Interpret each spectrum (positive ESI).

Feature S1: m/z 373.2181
371.203	157
355.209	117	C19H31O6+ (loss of H2O)
301.102	105
249.103	176
231.094	114
221.142	114
199.100	100
193.163	113
177.114	277	C8H17O4+ (loss of C11H16O3)
149.062	999
144.077	127
137.062	148	C8H9O2+
135.117	142	C10H15+
133.087	532	C6H13O3+
109.102	106	C8H13+
107.050	154	C7H7O+
105.036	145
89.061	431	C4H9O2+
Ion C19H33O7+, likely [M+H]+ of C19H32O7; structure open. This scan alone may not settle the call. tR 3.6 min.

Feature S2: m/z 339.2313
339.231	999	C18H31N2O4+ (precursor)
337.206	37
337.165	51
337.108	156
323.227	20
322.223	130
321.221	779	C18H29N2O3+ (loss of H2O)
311.087	20
304.212	47
303.209	271	C18H27N2O2+ (loss of 2 H2O)
293.227	29
275.213	81	C17H27N2O+ (loss of CH2O2 + H2O)
249.199	21
249.153	19
177.139	20
167.072	83	C9H11O3+ (loss of C9H20N2O)
105.034	19
Ion C18H31N2O4+, likely [M+H]+ of C18H30N2O4; structure open. tR 3.6 min.

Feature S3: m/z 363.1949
363.196	999	C19H27N2O5+ (precursor)
361.174	19
347.193	22
346.188	84
345.185	373	C19H25N2O4+ (loss of H2O)
317.187	13
301.100	16
289.158	22	C16H21N2O3+ (loss of C3H6O2)
257.106	13
247.110	40
234.098	25
233.095	117
220.084	14
219.079	28
205.064	25
168.078	11
167.073	38
153.056	22	C8H9O3+
Ion formula probably C19H27N2O5+. tR 3.6 min.

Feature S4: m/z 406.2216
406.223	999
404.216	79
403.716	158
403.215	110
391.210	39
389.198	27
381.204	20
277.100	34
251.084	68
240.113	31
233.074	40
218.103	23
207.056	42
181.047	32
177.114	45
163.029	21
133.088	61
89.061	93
Precursor loses NH3 to 389.198. By mass alone: 89.061 C4H9O2+. Possible markers: 89.061 (polyethylene glycol unit). tR 3.6 min.

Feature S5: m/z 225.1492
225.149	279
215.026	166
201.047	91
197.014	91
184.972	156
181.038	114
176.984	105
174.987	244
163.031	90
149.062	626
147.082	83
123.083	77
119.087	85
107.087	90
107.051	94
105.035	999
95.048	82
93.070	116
The ion is C13H21O3+. This scan alone may not settle the call. Much of the strong signal is not assigned to this ion. tR 3.7 min.

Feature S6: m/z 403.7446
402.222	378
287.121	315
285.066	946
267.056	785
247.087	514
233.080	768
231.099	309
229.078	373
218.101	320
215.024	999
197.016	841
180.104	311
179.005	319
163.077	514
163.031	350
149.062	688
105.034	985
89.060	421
By mass alone: 89.060 C4H9O2+. Possible markers: 89.060 (polyethylene glycol unit). tR 3.7 min.

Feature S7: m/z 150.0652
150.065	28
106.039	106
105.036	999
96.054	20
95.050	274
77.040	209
Ion formula probably C7H8N3O+. This scan alone may not settle the call. Much of the strong signal is not assigned to this ion. tR 3.7 min.

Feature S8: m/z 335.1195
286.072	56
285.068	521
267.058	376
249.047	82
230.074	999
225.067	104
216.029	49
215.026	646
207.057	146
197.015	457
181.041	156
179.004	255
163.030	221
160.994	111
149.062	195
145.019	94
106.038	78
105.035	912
Precursor loses C5H8 to 267.058. Tentative formulas, best first: C15H19N4O3S+ (97% of fragment height). tR 3.7 min.

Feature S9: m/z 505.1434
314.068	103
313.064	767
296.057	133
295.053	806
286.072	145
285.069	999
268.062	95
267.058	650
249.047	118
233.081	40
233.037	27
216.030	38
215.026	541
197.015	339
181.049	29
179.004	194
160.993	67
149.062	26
Likely iron adduct ion: FeC17H34N2O10Na+. tR 3.7 min.

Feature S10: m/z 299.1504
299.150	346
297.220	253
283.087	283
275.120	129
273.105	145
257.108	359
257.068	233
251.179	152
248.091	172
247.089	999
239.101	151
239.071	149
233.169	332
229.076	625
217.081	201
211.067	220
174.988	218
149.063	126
Unassigned. tR 3.8 min.

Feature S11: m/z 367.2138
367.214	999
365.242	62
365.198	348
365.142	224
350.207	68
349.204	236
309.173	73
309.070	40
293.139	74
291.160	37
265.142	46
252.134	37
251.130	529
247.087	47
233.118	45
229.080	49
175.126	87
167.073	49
Ion formula probably C18H32NaO6+. This scan alone may not settle the call. tR 3.8 min.

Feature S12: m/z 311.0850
311.085	173	C12H15N4O4S+ (precursor)
245.106	115	C12H13N4O2+ (loss of H2O2S)
230.082	47
218.026	73	C11H8NO2S+ (loss of CH7N3O2)
173.061	81
157.081	62
157.017	20
156.079	999
156.014	403
155.071	84	C8H11O3+ (loss of C4H4N4OS)
154.063	117
141.055	40	C7H9O3+ (loss of C5H6N4OS)
127.052	37
125.060	26
110.062	33
108.046	378	C6H6NO+
92.050	220	C6H6N+
Tentatively Sulfadimethoxine, COc1cc(NS(=O)(=O)c2ccc(N)cc2)nc(OC)n1 (C12H14N4O4S, [M+H]+). Class: Benzene and substituted derivatives. This scan alone may not settle the call. tR 3.8 min.
Candidates for C12H14N4O4S [M+H]+, with the chance of each: Sulfadimethoxine, COc1cc(NS(=O)(=O)c2ccc(N)cc2)nc(OC)n1, p=0.65; sulphamoprine, COc1cc(OC)nc(NS(=O)(=O)c2ccc(N)cc2)n1, p=0.08; Sulfadoxine, COc1ncnc(NS(=O)(=O)c2ccc(N)cc2)c1OC, p=0.04; something else, p=0.23

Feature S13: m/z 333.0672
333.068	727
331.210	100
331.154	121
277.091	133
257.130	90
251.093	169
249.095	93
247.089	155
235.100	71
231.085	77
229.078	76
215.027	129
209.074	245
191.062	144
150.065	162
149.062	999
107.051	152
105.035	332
Likely inorganic or metal-containing ion. This scan alone may not settle the call. tR 3.8 min.

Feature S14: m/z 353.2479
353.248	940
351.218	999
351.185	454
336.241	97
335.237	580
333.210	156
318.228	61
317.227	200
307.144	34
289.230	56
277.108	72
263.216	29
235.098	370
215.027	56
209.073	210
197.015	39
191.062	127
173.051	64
Ion formula probably C19H33N2O4+. This scan alone may not settle the call. tR 3.8 min.

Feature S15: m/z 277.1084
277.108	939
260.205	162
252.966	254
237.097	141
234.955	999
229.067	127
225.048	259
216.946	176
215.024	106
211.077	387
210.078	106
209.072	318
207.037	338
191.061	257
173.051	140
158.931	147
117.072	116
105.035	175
Likely inorganic or metal-containing ion. This scan alone may not settle the call. tR 3.9 min.

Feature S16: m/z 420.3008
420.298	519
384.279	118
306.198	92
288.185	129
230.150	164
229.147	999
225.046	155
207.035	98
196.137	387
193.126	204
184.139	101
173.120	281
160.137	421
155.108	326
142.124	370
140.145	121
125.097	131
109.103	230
Precursor loses 2 H2O to 384.279. By mass alone: 140.145 C9H18N+, 109.103 C8H13+. tR 3.9 min.

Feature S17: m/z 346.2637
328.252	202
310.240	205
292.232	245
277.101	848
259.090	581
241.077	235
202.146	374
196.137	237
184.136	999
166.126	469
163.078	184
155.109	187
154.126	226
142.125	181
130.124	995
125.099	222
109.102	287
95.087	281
Ion formula probably C18H36NO5+. This scan alone may not settle the call. Much of the strong signal is not assigned to this ion. tR 3.9 min.

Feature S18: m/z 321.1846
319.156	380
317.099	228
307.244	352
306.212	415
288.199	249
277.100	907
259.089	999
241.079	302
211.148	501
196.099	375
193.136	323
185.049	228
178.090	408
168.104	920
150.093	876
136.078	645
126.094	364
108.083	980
Ion formula probably C17H25N2O4+. This scan alone may not settle the call. Much of the strong signal is not assigned to this ion. tR 4.0 min.

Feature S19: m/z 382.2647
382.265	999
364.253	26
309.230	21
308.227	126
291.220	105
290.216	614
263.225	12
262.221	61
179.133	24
No confident match or formula. tR 4.0 min.

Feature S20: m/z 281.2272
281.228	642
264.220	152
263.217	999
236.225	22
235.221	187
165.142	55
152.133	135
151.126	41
Precursor loses H2O to 263.217, CH2O2 to 235.221. tR 4.1 min.

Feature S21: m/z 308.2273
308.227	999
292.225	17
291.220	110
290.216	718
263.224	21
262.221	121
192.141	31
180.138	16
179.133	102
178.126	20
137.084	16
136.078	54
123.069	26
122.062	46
Precursor loses H2O to 290.216, CH2O2 to 262.221. tR 4.2 min.

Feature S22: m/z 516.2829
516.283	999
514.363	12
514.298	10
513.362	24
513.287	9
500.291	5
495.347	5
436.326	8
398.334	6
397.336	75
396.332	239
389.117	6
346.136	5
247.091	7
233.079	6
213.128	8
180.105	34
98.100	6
Ion formula probably C27H43NNaO5S+. Another ion of the same compound would help confirm this. tR 4.2 min.

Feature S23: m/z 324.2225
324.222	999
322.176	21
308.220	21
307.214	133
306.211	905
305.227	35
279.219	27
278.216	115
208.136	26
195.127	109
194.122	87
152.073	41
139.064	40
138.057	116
Precursor loses H2O to 306.211, CH2O2 to 278.216. tR 4.2 min.

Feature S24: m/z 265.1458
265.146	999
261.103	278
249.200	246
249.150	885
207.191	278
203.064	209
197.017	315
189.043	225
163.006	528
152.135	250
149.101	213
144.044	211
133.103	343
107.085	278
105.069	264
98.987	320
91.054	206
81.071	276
Ion formula probably C15H21O4+. This scan alone may not settle the call. Much of the strong signal is not assigned to this ion. tR 4.3 min.

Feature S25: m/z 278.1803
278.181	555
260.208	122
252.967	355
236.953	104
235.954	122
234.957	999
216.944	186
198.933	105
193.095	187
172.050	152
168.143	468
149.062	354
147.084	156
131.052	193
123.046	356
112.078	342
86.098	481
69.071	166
By mass alone: 112.078 C6H10NO+, 86.098 C5H12N+, 69.071 C5H9+. Possible markers: 86.098 (leucine or isoleucine immonium). tR 4.3 min.

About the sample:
Organism or sample type: Homo sapiens
Acquired on: impact
Material: feces
Extract: methanol-water (1:1)
Clinical group: type 1 diabetes
Method: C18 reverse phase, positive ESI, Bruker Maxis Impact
Project: SEED Grants - - Fecal
